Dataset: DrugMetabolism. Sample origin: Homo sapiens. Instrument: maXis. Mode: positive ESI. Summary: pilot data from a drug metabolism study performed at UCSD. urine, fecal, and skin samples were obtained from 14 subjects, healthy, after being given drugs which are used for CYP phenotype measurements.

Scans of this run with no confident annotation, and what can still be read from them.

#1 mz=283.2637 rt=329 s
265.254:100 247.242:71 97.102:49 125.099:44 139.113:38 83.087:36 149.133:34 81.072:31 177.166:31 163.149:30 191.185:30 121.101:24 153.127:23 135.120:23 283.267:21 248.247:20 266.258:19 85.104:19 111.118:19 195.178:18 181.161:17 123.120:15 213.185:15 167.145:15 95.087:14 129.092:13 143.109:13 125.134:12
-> Composition C18H35O2+; not identified further. This scan alone may not settle the call.

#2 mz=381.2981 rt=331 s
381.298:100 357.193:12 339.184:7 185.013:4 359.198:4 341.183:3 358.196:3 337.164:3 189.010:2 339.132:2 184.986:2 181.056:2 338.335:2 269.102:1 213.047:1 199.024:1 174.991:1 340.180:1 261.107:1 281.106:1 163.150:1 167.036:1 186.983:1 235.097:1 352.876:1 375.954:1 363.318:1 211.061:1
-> Tentative composition C21H42NaO4+. This ion alone may not settle the call.

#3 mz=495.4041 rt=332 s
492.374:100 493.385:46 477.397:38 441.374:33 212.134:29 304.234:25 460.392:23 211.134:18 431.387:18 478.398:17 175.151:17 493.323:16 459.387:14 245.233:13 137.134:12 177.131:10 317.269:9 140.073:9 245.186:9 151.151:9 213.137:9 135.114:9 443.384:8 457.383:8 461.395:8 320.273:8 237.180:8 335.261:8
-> Tentative composition C30H55O5+.

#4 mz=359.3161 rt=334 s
341.306:100[C21H41O3+ (H2O lost)] 267.269:44[C18H35O+ (C3H8O3 lost)] 97.103:20 342.309:18 95.089:17 83.087:15[C6H11+] 123.118:14[C9H15+] 285.277:14 85.104:14 111.119:12 268.279:11 125.134:10 109.104:10 155.181:10[C11H23+] 137.134:8[C10H17+] 75.044:6[C3H7O2+] 103.079:6 165.162:6 81.073:5 339.328:4 181.198:4
-> A weak lead: MG 18:0, C21H42O4, [M+H]+. This scan alone may not settle the call. Estimated probability 0.52.

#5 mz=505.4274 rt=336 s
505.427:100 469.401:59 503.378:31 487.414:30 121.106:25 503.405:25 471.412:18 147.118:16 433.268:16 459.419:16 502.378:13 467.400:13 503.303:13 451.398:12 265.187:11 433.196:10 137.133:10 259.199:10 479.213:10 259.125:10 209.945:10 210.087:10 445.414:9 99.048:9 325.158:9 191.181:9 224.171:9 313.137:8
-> Tentative composition C32H57O4+.

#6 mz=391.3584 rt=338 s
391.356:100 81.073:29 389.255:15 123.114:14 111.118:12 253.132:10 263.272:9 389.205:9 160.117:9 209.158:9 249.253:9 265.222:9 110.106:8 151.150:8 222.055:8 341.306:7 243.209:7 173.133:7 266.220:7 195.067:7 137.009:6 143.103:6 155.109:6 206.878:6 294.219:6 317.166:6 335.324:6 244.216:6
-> Tentative composition C26H47O2+. This scan alone may not settle the call.

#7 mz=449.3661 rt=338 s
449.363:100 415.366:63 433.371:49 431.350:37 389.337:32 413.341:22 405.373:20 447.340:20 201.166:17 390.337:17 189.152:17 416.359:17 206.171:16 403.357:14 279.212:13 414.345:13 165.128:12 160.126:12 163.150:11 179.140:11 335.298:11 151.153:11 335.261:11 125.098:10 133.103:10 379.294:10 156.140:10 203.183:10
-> Tentative composition C28H49O4+. This scan alone may not settle the call.

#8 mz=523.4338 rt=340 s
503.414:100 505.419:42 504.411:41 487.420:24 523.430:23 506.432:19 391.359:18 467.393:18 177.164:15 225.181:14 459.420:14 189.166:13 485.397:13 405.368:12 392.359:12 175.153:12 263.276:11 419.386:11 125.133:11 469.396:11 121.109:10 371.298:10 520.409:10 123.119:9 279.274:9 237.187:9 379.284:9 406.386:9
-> Tentative composition C32H59O5+. This scan alone may not settle the call.

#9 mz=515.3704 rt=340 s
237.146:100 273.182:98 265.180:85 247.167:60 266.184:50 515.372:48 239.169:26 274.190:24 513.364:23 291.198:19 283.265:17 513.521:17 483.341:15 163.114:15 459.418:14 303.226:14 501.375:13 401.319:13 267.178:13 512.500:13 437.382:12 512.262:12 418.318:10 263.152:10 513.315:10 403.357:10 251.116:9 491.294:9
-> Tentative composition C32H51O5+. This scan alone may not settle the call.

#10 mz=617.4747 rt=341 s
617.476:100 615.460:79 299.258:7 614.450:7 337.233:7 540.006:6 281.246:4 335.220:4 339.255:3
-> Tentative composition C36H66NaO6+. This ion alone may not settle the call.

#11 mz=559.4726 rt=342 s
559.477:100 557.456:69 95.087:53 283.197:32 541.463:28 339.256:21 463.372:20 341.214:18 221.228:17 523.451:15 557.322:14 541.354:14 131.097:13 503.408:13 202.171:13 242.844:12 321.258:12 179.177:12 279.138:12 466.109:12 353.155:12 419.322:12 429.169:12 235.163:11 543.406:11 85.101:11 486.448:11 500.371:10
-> Tentative composition C36H63O4+. This scan alone may not settle the call.

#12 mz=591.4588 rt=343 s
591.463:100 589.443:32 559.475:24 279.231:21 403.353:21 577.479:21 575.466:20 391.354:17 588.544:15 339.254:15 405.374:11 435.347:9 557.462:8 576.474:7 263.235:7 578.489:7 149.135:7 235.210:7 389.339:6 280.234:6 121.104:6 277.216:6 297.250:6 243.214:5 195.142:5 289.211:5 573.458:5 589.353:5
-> Tentative composition C36H63O6+. This scan alone may not settle the call.

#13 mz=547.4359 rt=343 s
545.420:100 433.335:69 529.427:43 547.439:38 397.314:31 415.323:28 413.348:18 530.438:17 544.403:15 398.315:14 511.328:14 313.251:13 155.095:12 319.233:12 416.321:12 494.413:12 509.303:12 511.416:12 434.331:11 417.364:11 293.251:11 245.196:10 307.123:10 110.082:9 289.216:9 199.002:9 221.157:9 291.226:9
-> Tentative composition C34H59O5+.

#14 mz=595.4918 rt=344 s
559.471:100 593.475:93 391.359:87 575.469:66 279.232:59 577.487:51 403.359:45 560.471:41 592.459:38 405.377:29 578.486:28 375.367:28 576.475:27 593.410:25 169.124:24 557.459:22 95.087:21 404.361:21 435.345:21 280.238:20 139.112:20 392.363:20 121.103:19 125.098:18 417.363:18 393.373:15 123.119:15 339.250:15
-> Tentative composition C36H67O6+. This scan alone may not settle the call.

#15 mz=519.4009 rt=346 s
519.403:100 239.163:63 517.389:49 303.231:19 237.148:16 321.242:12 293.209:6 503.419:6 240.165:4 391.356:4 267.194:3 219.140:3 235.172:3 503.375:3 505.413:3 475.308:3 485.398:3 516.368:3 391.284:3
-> Formula candidates: C27H55N2O7+ (score 0.14, explains 76%).
